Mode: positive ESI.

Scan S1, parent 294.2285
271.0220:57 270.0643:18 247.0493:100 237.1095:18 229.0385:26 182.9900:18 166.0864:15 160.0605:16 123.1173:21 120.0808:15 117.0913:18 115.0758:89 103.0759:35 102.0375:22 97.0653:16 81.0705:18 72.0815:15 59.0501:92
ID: Low-mass fragments fit 117.0913 C6H13O2+, 103.0759 C5H11O2+, 81.0705 C6H9+, 72.0815 C4H10N+, 59.0501 C3H7O+. tR 183 s.

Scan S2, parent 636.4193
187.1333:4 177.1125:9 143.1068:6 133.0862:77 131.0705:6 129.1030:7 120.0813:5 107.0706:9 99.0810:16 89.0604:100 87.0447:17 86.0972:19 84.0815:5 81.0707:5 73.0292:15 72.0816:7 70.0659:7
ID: Best ion formula, uncertain: C28H62NO14+. tR 184 s.
Chance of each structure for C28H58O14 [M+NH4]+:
- 0.10 OCCOCCOCCOCCOCCOCCOCCCCOCCOCCOCCOCCOCCOCCO (in silico)
- 0.04 CCOCCOCCOCCOCCOCCOCCOCCOCCOCCOCCOCCOCCOCCO
- 0.86 other
Peak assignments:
- m/z 73.0292 C3H5O2+
- m/z 81.0707 C6H9+
- m/z 87.0447 C4H7O2+
- m/z 89.0604 C4H9O2+
- m/z 99.0810 C6H11O+
- m/z 107.0706 C4H11O3+
- m/z 131.0705 C6H11O3+
- m/z 133.0862 C6H13O3+
- m/z 143.1068 C8H15O2+
- m/z 177.1125 C8H17O4+
- m/z 187.1333 C10H19O3+

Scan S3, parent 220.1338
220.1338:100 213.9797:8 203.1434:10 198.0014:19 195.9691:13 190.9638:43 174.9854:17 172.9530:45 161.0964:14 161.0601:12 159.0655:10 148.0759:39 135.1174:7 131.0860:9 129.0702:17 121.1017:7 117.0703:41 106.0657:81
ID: C13H18NO2+; most likely C13H17NO2 as [M+H]+. No structure assigned. tR 184 s.
Peak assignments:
- m/z 106.0657 C7H8N+
- m/z 117.0703 C9H9+
- m/z 121.1017 C9H13+ (C4H5NO2 lost)
- m/z 129.0702 C10H9+ (C3H9NO2 lost)
- m/z 131.0860 C10H11+ (C3H7NO2 lost)
- m/z 135.1174 C10H15+ (C3H3NO2 lost)
- m/z 148.0759 C9H10NO+ (C4H8O lost)
- m/z 161.0601 C10H9O2+ (C3H9N lost)
- m/z 161.0964 C11H13O+ (C2H5NO lost)
- m/z 220.1338 C13H18NO2+ precursor

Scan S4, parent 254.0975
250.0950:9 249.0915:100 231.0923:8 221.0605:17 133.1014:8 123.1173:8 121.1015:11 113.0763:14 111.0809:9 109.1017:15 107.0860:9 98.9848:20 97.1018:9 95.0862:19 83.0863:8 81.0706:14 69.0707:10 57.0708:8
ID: Low-mass fragments fit 133.1014 C10H13+, 123.1173 C9H15+, 121.1015 C9H13+, 111.0809 C7H11O+, 109.1017 C8H13+, 107.0860 C8H11+, 97.1018 C7H13+, 95.0862 C7H11+, 83.0863 C6H11+, 81.0706 C6H9+, 69.0707 C5H9+, 57.0708 C4H9+. tR 188 s.

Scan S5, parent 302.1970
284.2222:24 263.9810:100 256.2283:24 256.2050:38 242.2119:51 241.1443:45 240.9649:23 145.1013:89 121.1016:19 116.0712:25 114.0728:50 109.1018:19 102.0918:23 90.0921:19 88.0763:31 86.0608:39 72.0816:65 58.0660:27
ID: Best ion formula, uncertain: C15H28NO5+. The call may need more than this one scan. tR 189 s.
Chance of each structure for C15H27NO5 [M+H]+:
- 0.34 CC1(C)CC(OC(=O)CCC(=O)O)CC(C)(C)N1CCO
- 0.03 CC1(C)CC(O)CC(C)(C)N1CCOC(=O)CCC(=O)O
- 0.63 other
Peak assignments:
- m/z 58.0660 C3H8N+
- m/z 72.0816 C4H10N+
- m/z 86.0608 C4H8NO+
- m/z 88.0763 C4H10NO+
- m/z 90.0921 C4H12NO+
- m/z 102.0918 C5H12NO+
- m/z 109.1018 C8H13+
- m/z 116.0712 C5H10NO2+
- m/z 121.1016 C9H13+
- m/z 145.1013 C11H13+
- m/z 241.1443 C13H21O4+ (C2H7NO lost)

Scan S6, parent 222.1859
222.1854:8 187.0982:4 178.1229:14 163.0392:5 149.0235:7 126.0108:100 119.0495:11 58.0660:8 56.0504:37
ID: Best ion formula, uncertain: C14H24NO+. Some main peaks are unassigned, so the spectrum may be mixed. tR 190 s.

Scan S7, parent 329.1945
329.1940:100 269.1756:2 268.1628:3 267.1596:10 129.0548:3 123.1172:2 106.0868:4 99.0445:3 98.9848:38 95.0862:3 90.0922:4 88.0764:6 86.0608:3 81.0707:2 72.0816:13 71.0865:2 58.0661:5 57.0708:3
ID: Low-mass fragments fit 123.1172 C9H15+, 106.0868 C4H12NO2+, 99.0445 C5H7O2+, 95.0862 C7H11+, 90.0922 C4H12NO+, 88.0764 C4H10NO+, 86.0608 C4H8NO+, 81.0707 C6H9+, 72.0816 C4H10N+, 71.0865 C5H11+. tR 196 s.

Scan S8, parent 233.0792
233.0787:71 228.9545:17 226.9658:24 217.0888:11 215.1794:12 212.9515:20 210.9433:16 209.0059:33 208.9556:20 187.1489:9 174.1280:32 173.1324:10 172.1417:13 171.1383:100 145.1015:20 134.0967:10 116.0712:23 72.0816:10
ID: Best ion formula, uncertain: C11H14NaO4+. The call may need more than this one scan. Some main peaks are unassigned, so the spectrum may be mixed. tR 197 s.

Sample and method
Sample origin: Mus musculus
MS platform: Q Exactive Plus
Strain: Neuro-2a
Material: cells
Treatment: acetamiprid
Dataset: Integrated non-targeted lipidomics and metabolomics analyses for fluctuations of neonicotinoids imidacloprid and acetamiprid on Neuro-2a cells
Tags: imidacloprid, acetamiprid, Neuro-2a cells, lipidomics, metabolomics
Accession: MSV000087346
